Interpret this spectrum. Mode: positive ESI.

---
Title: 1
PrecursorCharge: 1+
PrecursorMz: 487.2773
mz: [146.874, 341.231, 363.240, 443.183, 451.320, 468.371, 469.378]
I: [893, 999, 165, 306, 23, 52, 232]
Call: Tentative composition C23H45NaO7P+. This scan alone may not settle the call. RT = 542 s

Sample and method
Sample origin: Homo sapiens
Acquired on: LTQ Velos ETD
Preparation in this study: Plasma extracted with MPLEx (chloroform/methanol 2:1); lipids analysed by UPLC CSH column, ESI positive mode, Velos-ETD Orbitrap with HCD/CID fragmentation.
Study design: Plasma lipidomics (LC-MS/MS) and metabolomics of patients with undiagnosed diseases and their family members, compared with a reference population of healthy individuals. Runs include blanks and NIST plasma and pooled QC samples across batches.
This injection: material: blood plasma; clinical group: undiagnosed disease network participant (proband or relative); method: LC-MS/MS lipidomics, positive mode
Project: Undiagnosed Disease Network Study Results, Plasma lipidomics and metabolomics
